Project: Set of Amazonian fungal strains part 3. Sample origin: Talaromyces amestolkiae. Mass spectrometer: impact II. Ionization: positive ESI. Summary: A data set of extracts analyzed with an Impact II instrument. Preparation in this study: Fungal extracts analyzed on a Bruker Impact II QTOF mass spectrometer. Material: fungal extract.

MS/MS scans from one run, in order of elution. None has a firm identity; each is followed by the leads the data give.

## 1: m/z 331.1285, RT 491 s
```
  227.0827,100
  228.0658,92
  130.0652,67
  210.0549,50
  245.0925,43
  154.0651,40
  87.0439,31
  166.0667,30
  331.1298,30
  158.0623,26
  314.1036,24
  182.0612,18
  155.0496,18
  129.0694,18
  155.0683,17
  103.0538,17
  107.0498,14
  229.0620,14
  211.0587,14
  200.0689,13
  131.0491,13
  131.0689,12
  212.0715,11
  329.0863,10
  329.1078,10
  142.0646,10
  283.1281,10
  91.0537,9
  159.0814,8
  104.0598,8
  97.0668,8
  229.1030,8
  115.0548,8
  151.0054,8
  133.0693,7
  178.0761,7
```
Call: Ion C17H19N2O5+, likely [M+H]+ of C17H18N2O5; structure open. (p = 0.82).
Ranked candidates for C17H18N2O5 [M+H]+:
- 0.25 Penipyridone E, CC(=O)OC(c1ccccc1)c1cc(=O)c(C(N)=O)cn1CCO
- 0.75 something else
Annotated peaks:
- 331.1298 C17H19N2O5+ precursor
- 314.1036 C17H16NO5+
- 245.0925 C13H13N2O3+
- 229.0620 C12H9N2O3+
- 228.0658 C13H10NO3+
- 227.0827 C13H11N2O2+
- 212.0715 C13H10NO2+
- 210.0549 C13H8NO2+
- 200.0689 C9H12O5+•
- 159.0814 C11H11O+
- 155.0496 C11H7O+
- 154.0651 C11H8N+
- 142.0646 C10H8N+
- 131.0491 C9H7O+
- 130.0652 C9H8N+
- 129.0694 C10H9+
- 115.0548 C9H7+
- 107.0498 C7H7O+
- 103.0538 C8H7+
- 91.0537 C7H7+
- 87.0439 C4H7O2+

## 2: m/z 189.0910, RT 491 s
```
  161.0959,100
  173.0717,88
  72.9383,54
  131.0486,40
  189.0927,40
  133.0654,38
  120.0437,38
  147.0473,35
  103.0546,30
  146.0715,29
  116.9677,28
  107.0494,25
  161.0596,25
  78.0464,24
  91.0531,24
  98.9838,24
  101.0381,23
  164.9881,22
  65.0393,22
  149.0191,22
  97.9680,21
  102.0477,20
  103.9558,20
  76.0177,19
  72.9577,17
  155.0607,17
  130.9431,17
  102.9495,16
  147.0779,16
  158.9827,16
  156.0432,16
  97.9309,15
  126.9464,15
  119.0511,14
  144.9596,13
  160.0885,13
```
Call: Mass differences fit CO to 161.0959, C2H4 to 161.0596. Low-mass fragments fit 146.0715 C8H8N3+, 107.0494 C7H7O+, 103.0546 C8H7+, 101.0381 C8H5+, 65.0393 C5H5+.

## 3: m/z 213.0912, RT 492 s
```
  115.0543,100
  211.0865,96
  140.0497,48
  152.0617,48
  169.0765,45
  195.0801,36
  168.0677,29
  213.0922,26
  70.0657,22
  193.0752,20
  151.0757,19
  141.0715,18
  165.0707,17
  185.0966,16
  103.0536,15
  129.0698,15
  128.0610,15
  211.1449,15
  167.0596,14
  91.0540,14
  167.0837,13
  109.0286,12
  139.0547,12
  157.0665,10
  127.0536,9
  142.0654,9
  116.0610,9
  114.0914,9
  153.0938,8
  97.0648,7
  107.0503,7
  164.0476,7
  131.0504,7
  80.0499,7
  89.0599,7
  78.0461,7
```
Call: Mass differences fit H2O to 195.0801, CO to 185.0966. Low-mass fragments fit 165.0707 C13H9+, 142.0654 C10H8N+, 129.0698 C10H9+, 127.0536 C10H7+, 115.0543 C9H7+, 109.0286 C6H5O2+, 103.0536 C8H7+, 91.0540 C7H7+, 89.0599 C4H9O2+, 80.0499 C5H6N+, 70.0657 C4H8N+. Commonly read as 70.0657 (proline immonium), though other structures fit.

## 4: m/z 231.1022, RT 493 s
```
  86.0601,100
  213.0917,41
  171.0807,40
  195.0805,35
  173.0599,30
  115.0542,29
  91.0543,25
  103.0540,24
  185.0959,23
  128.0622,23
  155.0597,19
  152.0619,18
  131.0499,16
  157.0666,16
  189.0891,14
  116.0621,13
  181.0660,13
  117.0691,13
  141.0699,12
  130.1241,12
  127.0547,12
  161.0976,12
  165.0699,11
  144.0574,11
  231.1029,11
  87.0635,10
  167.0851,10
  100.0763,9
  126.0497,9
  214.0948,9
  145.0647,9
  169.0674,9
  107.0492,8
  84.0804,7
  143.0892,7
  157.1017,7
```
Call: Ion C14H15O3+, likely [M+H]+ of C14H14O3; structure open. (p = 0.92).
Annotated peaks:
- 231.1029 C14H15O3+ precursor
- 213.0917 C14H13O2+
- 195.0805 C14H11O+
- 185.0959 C13H13O+
- 173.0599 C11H9O2+
- 171.0807 C12H11O+
- 167.0851 C13H11+
- 165.0699 C13H9+
- 157.1017 C12H13+
- 152.0619 C12H8+•
- 145.0647 C10H9O+
- 144.0574 C10H8O+•
- 141.0699 C11H9+
- 131.0499 C9H7O+
- 128.0622 C10H8+•
- 127.0547 C10H7+
- 117.0691 C9H9+
- 116.0621 C9H8+•
- 115.0542 C9H7+
- 107.0492 C7H7O+
- 103.0540 C8H7+
- 91.0543 C7H7+

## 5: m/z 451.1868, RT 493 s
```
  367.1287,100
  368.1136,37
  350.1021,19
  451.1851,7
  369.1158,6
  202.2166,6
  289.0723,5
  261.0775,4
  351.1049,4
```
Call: Ranked ion formulas (unconfirmed): C25H27N2O6+, score 0.11.

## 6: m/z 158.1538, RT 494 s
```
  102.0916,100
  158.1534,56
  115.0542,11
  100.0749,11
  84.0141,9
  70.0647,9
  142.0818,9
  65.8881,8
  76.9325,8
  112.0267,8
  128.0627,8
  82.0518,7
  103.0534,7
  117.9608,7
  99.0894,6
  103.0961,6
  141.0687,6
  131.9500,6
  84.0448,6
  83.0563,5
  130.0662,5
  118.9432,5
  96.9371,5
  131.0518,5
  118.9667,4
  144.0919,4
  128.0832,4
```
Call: Ion C9H20NO+, likely [M+H]+ of C9H19NO; structure open. (p = 0.76).
Annotated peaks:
- 158.1534 C9H20NO+ precursor
- 102.0916 C5H12NO+
- 100.0749 C5H10NO+
- 70.0647 C4H8N+

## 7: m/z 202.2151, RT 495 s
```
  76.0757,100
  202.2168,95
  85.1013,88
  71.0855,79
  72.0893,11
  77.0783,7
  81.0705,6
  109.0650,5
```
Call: Ion C12H28NO+, likely [M+H]+ of C12H27NO; structure open. (p = 0.87).
Annotated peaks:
- 202.2168 C12H28NO+ precursor
- 85.1013 C6H13+
- 81.0705 C6H9+
- 76.0757 C3H10NO+
- 71.0855 C5H11+

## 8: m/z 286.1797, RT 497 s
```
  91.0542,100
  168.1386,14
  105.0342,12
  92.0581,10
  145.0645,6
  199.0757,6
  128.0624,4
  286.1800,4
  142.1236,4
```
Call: Ion C18H24NO2+, likely [M+H]+ of C18H23NO2; structure open. (p = 0.72).
Annotated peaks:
- 286.1800 C18H24NO2+ precursor
- 199.0757 C13H11O2+
- 168.1386 C10H18NO+
- 145.0645 C10H9O+
- 142.1236 C8H16NO+
- 105.0342 C7H5O+
- 91.0542 C7H7+
